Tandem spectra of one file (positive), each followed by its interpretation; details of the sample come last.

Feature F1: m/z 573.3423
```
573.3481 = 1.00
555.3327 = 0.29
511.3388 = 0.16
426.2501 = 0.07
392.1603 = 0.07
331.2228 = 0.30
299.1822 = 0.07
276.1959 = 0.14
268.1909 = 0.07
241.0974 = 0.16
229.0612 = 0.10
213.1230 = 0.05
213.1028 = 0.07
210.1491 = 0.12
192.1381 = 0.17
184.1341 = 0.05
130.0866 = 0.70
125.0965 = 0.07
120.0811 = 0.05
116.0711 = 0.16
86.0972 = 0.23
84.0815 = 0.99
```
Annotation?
Precursor loses H2O to 555.3327. Small ions: 130.0866 C6H12NO2+, 125.0965 C8H13O+, 120.0811 C8H10N+, 116.0711 C5H10NO2+, 86.0972 C5H12N+, 84.0815 C5H10N+. Commonly read as 86.0972 (leucine or isoleucine immonium), 84.0815 (lysine or pipecolate immonium), though other structures fit. It comes off at 293 s.

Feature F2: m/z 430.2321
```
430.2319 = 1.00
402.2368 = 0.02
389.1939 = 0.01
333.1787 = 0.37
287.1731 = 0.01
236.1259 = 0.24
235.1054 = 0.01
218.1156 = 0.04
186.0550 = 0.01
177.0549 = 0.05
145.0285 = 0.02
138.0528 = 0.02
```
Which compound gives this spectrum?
C21H33N3NaO5+; most likely C21H33N3O5 as [M+Na]+. No structure assigned. (p = 0.80). It comes off at 293 s.
Candidates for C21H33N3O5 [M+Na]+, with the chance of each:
CC(C)CCC(=O)N1CCCC1C(=O)N1CCCC1C(=O)N1CCCC1C(=O)O (in silico), p=0.11
not listed, p=0.89
Peak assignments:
138.0528 = C5H9NNaO2+
145.0285 = C9H5O2+
177.0549 = C10H9O3+
218.1156 = C11H17NNaO2+
236.1259 = C11H19NNaO3+ (loss of C10H14N2O2)
333.1787 = C16H26N2NaO4+ (loss of C5H7NO)
402.2368 = C20H33N3NaO4+ (loss of CO)
430.2319 = C21H33N3NaO5+ (precursor)

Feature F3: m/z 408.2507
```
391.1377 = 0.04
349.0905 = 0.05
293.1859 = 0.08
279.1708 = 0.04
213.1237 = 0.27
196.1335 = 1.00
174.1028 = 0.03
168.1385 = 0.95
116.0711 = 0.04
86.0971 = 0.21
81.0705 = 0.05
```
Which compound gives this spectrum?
C21H34N3O5+; most likely C21H33N3O5 as [M+H]+. No structure assigned. (p = 0.79). It comes off at 293 s.
Peak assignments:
81.0705 = C6H9+
86.0971 = C5H12N+
168.1385 = C10H18NO+
196.1335 = C11H18NO2+
213.1237 = C10H17N2O3+ (loss of C11H17NO2)
293.1859 = C16H25N2O3+ (loss of C5H9NO2)

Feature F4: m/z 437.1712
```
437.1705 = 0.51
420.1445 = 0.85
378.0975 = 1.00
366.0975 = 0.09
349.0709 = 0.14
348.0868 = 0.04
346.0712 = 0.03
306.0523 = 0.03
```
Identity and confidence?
Precursor loses NH3 to 420.1445, C3H9N to 378.0975. Formula candidates: C24H25N2O6+, score 0.86; C16H29N4O8S+, score 0.10. If C24H25N2O6+: main product ions: 420.1445 C24H22NO6+, 378.0975 C21H16NO6+, 366.0975 C20H16NO6+, 349.0709 C20H13O6+. It comes off at 294 s.

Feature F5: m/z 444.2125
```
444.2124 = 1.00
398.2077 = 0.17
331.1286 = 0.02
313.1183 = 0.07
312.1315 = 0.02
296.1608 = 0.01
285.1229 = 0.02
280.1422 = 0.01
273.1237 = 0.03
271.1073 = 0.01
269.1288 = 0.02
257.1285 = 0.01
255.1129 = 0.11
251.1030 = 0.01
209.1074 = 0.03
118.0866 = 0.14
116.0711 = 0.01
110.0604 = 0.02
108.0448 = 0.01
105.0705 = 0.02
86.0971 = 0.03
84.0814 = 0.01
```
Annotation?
[M+H]+ of C23H29N3O6; a weak lead is CC(C)CC(NC(Cc1cncn1C(Cc1ccccc1)C1=COCO1)C(=O)O)C(=O)O or something close to it. (p = 0.51). It comes off at 294 s.
Candidates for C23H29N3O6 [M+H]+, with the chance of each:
CC(C)CC(NC(Cc1cncn1C(Cc1ccccc1)C1=COCO1)C(=O)O)C(=O)O, p=0.51
not listed, p=0.49
Peak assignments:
84.0814 = C5H10N+
86.0971 = C5H12N+
105.0705 = C8H9+
108.0448 = C6H6NO+
110.0604 = C6H8NO+
116.0711 = C5H10NO2+
118.0866 = C5H12NO2+
209.1074 = C14H13N2+
251.1030 = C12H15N2O4+ (loss of C11H15NO2)
255.1129 = C15H15N2O2+ (loss of C8H15NO4)
257.1285 = C15H17N2O2+ (loss of C8H13NO4)
269.1288 = C16H17N2O2+ (loss of C7H13NO4)
271.1073 = C15H15N2O3+ (loss of C8H15NO3)
273.1237 = C15H17N2O3+ (loss of C8H13NO3)
285.1229 = C16H17N2O3+ (loss of C7H13NO3)
296.1608 = C14H22N3O4+ (loss of C9H8O2)
313.1183 = C17H17N2O4+ (loss of C6H13NO2)
331.1286 = C17H19N2O5+ (loss of C6H11NO)
398.2077 = C22H28N3O4+ (loss of CH2O2)
444.2124 = C23H30N3O6+ (precursor)

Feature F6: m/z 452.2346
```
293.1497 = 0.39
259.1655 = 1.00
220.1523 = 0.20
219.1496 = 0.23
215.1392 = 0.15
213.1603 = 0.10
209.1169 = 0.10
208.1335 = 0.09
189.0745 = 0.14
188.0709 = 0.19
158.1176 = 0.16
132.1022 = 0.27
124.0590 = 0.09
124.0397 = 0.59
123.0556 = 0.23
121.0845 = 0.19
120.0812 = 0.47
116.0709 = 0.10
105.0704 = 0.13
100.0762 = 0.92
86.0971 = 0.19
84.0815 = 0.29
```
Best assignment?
Small ions: 132.1022 C6H14NO2+, 124.0397 C6H6NO2+, 123.0556 C6H7N2O+, 120.0812 C8H10N+, 116.0709 C5H10NO2+, 105.0704 C8H9+, 100.0762 C5H10NO+, 86.0971 C5H12N+, 84.0815 C5H10N+. Commonly read as 120.0812 (phenylalanine immonium), 86.0971 (leucine or isoleucine immonium), 84.0815 (lysine or pipecolate immonium), though other structures fit. It comes off at 295 s.

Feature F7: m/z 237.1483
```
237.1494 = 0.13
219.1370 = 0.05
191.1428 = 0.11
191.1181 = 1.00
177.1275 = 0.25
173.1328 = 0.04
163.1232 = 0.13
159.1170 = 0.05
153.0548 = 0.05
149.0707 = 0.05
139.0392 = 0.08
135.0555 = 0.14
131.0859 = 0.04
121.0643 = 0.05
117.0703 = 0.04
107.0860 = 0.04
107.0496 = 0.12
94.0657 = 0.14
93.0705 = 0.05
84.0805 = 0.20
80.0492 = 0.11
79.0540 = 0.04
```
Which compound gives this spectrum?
Precursor loses CH2O2 to 191.1428, C2H4O2 to 177.1275. Small ions: 163.1232 C10H15N2+, 139.0392 C7H7O3+, 107.0496 C7H7O+, 93.0705 C7H9+, 84.0805 C5H10N+. Commonly read as 84.0805 (lysine or pipecolate immonium), though other structures fit. It comes off at 300 s.

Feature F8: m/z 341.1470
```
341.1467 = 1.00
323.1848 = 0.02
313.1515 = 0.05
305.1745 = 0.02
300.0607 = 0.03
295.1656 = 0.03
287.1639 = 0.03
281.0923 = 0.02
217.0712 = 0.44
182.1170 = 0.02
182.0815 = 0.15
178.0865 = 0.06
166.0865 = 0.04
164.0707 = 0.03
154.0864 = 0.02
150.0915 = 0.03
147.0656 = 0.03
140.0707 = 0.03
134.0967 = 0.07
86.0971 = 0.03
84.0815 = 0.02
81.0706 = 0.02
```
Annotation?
C17H22N2NaO4+; most likely C17H22N2O4 as [M+Na]+. No structure assigned. This ion alone may not settle the call. (p = 0.83). It comes off at 300 s.
Peak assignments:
84.0815 = C5H10N+
86.0971 = C5H12N+
134.0967 = C9H12N+
140.0707 = C7H10NO2+
147.0656 = C6H11O4+ (loss of C11H11N2Na)
150.0915 = C9H12NO+ (loss of C8H10NNaO3)
154.0864 = C8H12NO2+ (loss of C9H10NNaO2)
164.0707 = C9H10NO2+ (loss of C8H12NNaO2)
166.0865 = C9H12NO2+ (loss of C8H10NNaO2)
178.0865 = C10H12NO2+ (loss of C7H10NNaO2)
182.0815 = C9H12NO3+ (loss of C8H10NNaO)
217.0712 = C10H12NNaO3+•
313.1515 = C16H22N2NaO3+ (loss of CO)
341.1467 = C17H22N2NaO4+ (precursor)

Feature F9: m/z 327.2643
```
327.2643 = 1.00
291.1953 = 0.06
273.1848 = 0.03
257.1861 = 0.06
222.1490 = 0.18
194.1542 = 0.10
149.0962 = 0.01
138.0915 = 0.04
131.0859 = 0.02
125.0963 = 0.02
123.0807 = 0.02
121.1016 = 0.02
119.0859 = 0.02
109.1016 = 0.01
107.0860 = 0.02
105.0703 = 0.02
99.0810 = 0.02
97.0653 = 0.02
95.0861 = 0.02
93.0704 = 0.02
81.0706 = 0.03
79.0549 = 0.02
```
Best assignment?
Ion formula probably C18H35N2O3+. This ion alone may not settle the call. (p = 0.66). It comes off at 301 s.
Peak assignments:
79.0549 = C6H7+
81.0706 = C6H9+
93.0704 = C7H9+
95.0861 = C7H11+
97.0653 = C6H9O+
99.0810 = C6H11O+
105.0703 = C8H9+
107.0860 = C8H11+
109.1016 = C8H13+
119.0859 = C9H11+
121.1016 = C9H13+
123.0807 = C8H11O+
125.0963 = C8H13O+
131.0859 = C10H11+ (loss of C8H24N2O3)
138.0915 = C8H12NO+ (loss of C10H23NO2)
149.0962 = C10H13O+ (loss of C8H22N2O2)
194.1542 = C12H20NO+ (loss of C6H15NO2)
257.1861 = C13H25N2O3+ (loss of C5H10)
327.2643 = C18H35N2O3+ (precursor)

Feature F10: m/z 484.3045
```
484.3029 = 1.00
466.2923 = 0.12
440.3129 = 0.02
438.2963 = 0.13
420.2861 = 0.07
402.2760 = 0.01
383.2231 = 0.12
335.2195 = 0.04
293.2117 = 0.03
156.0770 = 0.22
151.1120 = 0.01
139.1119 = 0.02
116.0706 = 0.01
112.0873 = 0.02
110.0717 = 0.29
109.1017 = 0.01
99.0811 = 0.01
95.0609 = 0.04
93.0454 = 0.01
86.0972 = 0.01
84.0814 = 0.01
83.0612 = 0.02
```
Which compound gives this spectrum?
Small ions: 156.0770 C6H10N3O2+, 139.1119 C9H15O+, 112.0873 C5H10N3+, 95.0609 C5H7N2+, 83.0612 C4H7N2+. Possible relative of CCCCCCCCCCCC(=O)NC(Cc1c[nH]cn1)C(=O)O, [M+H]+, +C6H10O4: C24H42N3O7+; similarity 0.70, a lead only. It comes off at 301 s.

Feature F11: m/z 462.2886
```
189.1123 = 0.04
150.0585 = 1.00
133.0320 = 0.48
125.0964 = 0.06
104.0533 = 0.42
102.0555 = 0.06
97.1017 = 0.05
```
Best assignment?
Ion formula probably C23H44NO6S+. (p = 0.72). It comes off at 302 s.
Peak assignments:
97.1017 = C7H13+
102.0555 = C4H8NO2+
104.0533 = C4H10NS+
125.0964 = C8H13O+
133.0320 = C5H9O2S+
150.0585 = C5H12NO2S+
189.1123 = C9H17O4+

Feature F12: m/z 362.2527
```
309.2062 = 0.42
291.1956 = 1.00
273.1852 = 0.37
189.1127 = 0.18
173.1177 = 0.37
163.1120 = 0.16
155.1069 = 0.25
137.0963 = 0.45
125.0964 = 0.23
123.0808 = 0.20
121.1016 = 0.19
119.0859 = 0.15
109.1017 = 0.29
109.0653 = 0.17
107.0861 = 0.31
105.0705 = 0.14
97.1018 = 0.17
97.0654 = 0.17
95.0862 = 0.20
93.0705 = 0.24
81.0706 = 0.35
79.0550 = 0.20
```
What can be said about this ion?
Formula candidates: C18H36NO6+, score 0.50. If C18H36NO6+: fragments: 309.2062 C18H29O4+, 291.1956 C18H27O3+, 273.1852 C18H25O2+, 189.1127 C9H17O4+, 173.1177 C9H17O3+, 163.1120 C11H15O+, 155.1069 C9H15O2+, 137.0963 C9H13O+, 125.0964 C8H13O+, 123.0808 C8H11O+, 121.1016 C9H13+, 119.0859 C9H11+, 109.1017 C8H13+, 109.0653 C7H9O+, 107.0861 C8H11+, 105.0705 C8H9+, 97.1018 C7H13+, 97.0654 C6H9O+, 95.0862 C7H11+, 93.0705 C7H9+, 81.0706 C6H9+, 79.0550 C6H7+. It comes off at 302 s.

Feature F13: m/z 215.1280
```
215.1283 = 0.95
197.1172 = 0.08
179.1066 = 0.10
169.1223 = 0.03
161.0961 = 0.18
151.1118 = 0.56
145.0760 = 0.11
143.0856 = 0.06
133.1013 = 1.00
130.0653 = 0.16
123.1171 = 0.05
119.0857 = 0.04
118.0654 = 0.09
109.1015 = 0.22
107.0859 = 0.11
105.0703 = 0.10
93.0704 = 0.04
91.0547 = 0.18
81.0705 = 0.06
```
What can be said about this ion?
Tentatively the lipid FA 11:2;O2 (C11H18O4, [M+H]+). (p = 0.60). It comes off at 303 s.
Peak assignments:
81.0705 = C6H9+ (loss of C5H10O4)
91.0547 = C7H7+ (loss of C4H12O4)
93.0704 = C7H9+ (loss of C4H10O4)
105.0703 = C8H9+ (loss of C3H10O4)
107.0859 = C8H11+ (loss of C3H8O4)
109.1015 = C8H13+ (loss of C3H6O4)
123.1171 = C9H15+ (loss of C2H4O4)
133.1013 = C10H13+ (loss of CH6O4)
143.0856 = C11H11+ (loss of H8O4)
151.1118 = C10H15O+ (loss of CH2O2 + H2O)
161.0961 = C11H13O+ (loss of 3 H2O)
179.1066 = C11H15O2+ (loss of 2 H2O)
197.1172 = C11H17O3+ (loss of H2O)
215.1283 = C11H19O4+ (precursor)

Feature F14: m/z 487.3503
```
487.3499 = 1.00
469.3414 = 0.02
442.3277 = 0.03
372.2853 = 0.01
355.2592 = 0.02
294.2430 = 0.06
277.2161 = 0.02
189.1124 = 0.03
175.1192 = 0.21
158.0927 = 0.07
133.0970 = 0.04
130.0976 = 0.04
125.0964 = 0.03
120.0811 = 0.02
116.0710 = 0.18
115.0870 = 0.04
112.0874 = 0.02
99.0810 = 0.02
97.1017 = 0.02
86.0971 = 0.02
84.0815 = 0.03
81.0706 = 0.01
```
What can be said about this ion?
Formula candidates: C24H47N4O6+, score 0.52. Top candidate: [M+H]+ of C24H46N4O6. If C24H47N4O6+: peaks explained: 469.3414 C24H45N4O5+, 442.3277 C23H44N3O5+, 372.2853 C19H38N3O4+, 355.2592 C19H35N2O4+, 294.2430 C18H32NO2+, 277.2161 C18H29O2+, 189.1124 C9H17O4+, 175.1192 C6H15N4O2+, 158.0927 C6H12N3O2+, 133.0970 C5H13N2O2+, 130.0976 C5H12N3O+, 125.0964 C8H13O+, 120.0811 C8H10N+, 116.0710 C5H10NO2+, 115.0870 C5H11N2O+, 112.0874 C5H10N3+, 99.0810 C6H11O+, 97.1017 C7H13+, 86.0971 C5H12N+, 84.0815 C5H10N+, 81.0706 C6H9+. It comes off at 304 s.

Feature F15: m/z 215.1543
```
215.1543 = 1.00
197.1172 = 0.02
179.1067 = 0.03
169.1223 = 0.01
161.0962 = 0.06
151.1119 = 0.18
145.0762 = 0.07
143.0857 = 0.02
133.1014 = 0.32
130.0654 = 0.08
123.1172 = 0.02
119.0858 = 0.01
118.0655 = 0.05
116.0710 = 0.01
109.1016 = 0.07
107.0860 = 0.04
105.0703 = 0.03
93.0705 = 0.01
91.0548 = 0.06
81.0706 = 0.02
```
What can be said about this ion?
Ion formula probably C14H19N2+. (p = 0.82). It comes off at 304 s.
Peak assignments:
81.0706 = C6H9+ (loss of C8H10N2)
91.0548 = C7H7+ (loss of C7H12N2)
93.0705 = C7H9+ (loss of C7H10N2)
105.0703 = C8H9+ (loss of C6H10N2)
107.0860 = C8H11+ (loss of C6H8N2)
109.1016 = C8H13+ (loss of C6H6N2)
118.0655 = C8H8N+ (loss of C6H11N)
119.0858 = C9H11+ (loss of C5H8N2)
123.1172 = C9H15+ (loss of C5H4N2)
130.0654 = C9H8N+ (loss of C5H11N)
133.1014 = C10H13+ (loss of C4H6N2)
143.0857 = C11H11+ (loss of C3H8N2)
145.0762 = C9H9N2+ (loss of C5H10)
215.1543 = C14H19N2+ (precursor)

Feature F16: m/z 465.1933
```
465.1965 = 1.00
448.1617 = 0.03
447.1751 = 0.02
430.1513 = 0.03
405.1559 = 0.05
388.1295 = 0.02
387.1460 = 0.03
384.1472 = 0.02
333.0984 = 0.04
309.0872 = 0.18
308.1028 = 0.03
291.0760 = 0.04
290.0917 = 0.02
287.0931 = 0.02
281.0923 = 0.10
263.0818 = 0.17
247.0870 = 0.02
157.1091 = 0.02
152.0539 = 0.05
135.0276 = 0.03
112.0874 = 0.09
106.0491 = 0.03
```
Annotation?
Precursor loses C6H6 to 387.1460. It comes off at 306 s.

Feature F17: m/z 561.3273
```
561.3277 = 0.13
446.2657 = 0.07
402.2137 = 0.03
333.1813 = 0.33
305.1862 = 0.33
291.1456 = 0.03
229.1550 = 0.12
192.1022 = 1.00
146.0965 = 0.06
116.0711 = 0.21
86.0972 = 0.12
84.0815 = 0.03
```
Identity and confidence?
Ion formula probably C29H45N4O7+. (p = 0.62). It comes off at 306 s.
Peak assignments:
86.0972 = C5H12N+
116.0711 = C5H10NO2+
146.0965 = C10H12N+
192.1022 = C11H14NO2+
229.1550 = C11H21N2O3+
305.1862 = C17H25N2O3+
333.1813 = C18H25N2O4+
446.2657 = C24H36N3O5+ (loss of C5H9NO2)
561.3277 = C29H45N4O7+ (precursor)

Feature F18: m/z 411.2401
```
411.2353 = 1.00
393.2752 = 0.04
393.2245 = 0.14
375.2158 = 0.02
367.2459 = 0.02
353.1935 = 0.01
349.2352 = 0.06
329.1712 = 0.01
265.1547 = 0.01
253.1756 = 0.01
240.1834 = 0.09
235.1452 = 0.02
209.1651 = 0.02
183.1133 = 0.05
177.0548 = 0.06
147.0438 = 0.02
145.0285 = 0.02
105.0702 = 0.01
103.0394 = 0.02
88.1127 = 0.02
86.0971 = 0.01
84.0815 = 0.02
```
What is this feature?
Small ions: 105.0702 C8H9+, 103.0394 C4H7O3+, 88.1127 C5H14N+, 86.0971 C5H12N+, 84.0815 C5H10N+. Commonly read as 84.0815 (lysine or pipecolate immonium), though other structures fit. It comes off at 307 s.

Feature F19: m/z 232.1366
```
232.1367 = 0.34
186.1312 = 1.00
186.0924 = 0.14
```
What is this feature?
[M+H]+ of C11H21NO2S; best candidate, uncertain: CCCCCC=CCNC(CS)C(=O)O. Class: Carboxylic acids and derivatives. (p = 0.51). It comes off at 308 s.
Candidates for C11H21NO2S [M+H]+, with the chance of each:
CCCCCC=CCNC(CS)C(=O)O, p=0.51
CCC=CCCCNC(CCS)C(=O)O, p=0.10
not listed, p=0.39
Peak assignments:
186.1312 = C10H20NS+ (loss of CH2O2)
232.1367 = C11H22NO2S+ (precursor)

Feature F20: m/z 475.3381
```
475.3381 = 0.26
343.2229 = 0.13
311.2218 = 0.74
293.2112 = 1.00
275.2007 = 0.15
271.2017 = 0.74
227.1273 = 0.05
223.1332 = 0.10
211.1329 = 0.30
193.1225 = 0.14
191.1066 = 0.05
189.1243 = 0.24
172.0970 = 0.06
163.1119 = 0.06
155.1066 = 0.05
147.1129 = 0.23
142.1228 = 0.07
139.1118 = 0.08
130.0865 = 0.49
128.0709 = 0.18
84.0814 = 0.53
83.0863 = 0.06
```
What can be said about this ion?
Ion formula probably C24H47N2O7+. (p = 0.59). It comes off at 308 s.
Peak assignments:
83.0863 = C6H11+
84.0814 = C5H10N+
128.0709 = C6H10NO2+
130.0865 = C6H12NO2+
139.1118 = C9H15O+
142.1228 = C8H16NO+
147.1129 = C6H15N2O2+
155.1066 = C9H15O2+
163.1119 = C11H15O+
172.0970 = C8H14NO3+
189.1243 = C8H17N2O3+
191.1066 = C12H15O2+
193.1225 = C12H17O2+
211.1329 = C12H19O3+
223.1332 = C13H19O3+
227.1273 = C12H19O4+
271.2017 = C14H27N2O3+
311.2218 = C18H31O4+ (loss of C6H16N2O3)
343.2229 = C17H31N2O5+ (loss of C7H16O2)
475.3381 = C24H47N2O7+ (precursor)

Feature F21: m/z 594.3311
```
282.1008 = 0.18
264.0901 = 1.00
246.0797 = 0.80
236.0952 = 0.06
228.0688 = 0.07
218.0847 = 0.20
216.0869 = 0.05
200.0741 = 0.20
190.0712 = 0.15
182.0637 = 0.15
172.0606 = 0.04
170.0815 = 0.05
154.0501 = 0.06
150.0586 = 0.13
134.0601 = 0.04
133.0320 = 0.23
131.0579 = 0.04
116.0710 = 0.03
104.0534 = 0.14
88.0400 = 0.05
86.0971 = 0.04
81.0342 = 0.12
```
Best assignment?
Formula candidates: C28H52NO10S+, score 0.64. If C28H52NO10S+: fragment formulas: 282.1008 C10H20NO6S+, 264.0901 C10H18NO5S+, 246.0797 C10H16NO4S+, 236.0952 C9H18NO4S+, 228.0688 C10H14NO3S+, 218.0847 C9H16NO3S+, 216.0869 C9H14NO5+, 200.0741 C9H14NO2S+, 190.0712 C7H12NO5+, 182.0637 C9H12NOS+, 172.0606 C7H10NO4+, 170.0815 C8H12NO3+, 154.0501 C7H8NO3+, 150.0586 C5H12NO2S+, 133.0320 C5H9O2S+, 104.0534 C4H10NS+, 88.0400 C3H6NO2+, 81.0342 C5H5O+. It comes off at 309 s.

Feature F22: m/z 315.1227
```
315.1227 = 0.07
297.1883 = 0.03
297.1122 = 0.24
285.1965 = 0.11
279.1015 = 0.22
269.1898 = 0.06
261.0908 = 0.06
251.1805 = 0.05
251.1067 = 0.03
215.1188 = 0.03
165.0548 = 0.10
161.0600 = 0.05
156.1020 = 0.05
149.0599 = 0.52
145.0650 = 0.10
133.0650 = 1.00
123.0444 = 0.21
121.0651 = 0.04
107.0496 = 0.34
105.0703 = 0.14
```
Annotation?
[M+H]+ of C18H18O5; a weak lead is 6-Hydroxyenterolactone, O=C1OCC(Cc2cccc(O)c2)C1Cc1cc(O)ccc1O or something close to it. Class: Furanoid lignans. (p = 0.52). It comes off at 310 s.
Candidates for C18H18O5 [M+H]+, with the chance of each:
5-Hydroxyenterolactone, O=C1OCC(Cc2cccc(O)c2)C1Cc1cc(O)cc(O)c1, p=0.26
4'-Hydroxyenterolactone, O=C1OCC(Cc2ccc(O)c(O)c2)C1Cc1cccc(O)c1, p=0.10
4-Hydroxyenterolactone, O=C1OCC(Cc2cccc(O)c2)C1Cc1ccc(O)c(O)c1, p=0.08
6'-Hydroxyenterolactone, O=C1OCC(Cc2cc(O)ccc2O)C1Cc1cccc(O)c1, p=0.04
6-Hydroxyenterolactone, O=C1OCC(Cc2cccc(O)c2)C1Cc1cc(O)ccc1O, p=0.04
not listed, p=0.48
Peak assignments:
105.0703 = C8H9+
107.0496 = C7H7O+
121.0651 = C8H9O+ (loss of C10H10O4)
123.0444 = C7H7O2+ (loss of C11H12O3)
133.0650 = C9H9O+ (loss of C9H10O4)
145.0650 = C10H9O+ (loss of C8H10O4)
149.0599 = C9H9O2+ (loss of C9H10O3)
161.0600 = C10H9O2+ (loss of C8H10O3)
165.0548 = C9H9O3+ (loss of C9H10O2)
261.0908 = C18H13O2+ (loss of 3 H2O)
279.1015 = C18H15O3+ (loss of 2 H2O)
297.1122 = C18H17O4+ (loss of H2O)
315.1227 = C18H19O5+ (precursor)

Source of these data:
Source: Mus musculus
Mass spectrometer: Q Exactive
Preparation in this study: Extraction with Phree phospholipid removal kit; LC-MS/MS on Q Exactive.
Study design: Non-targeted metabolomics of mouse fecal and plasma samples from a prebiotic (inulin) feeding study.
Treatment: inulin prebiotic
Material: feces
Extract: Phree phospholipid removal kit
Title: Plasma and Fecal Samples
MassIVE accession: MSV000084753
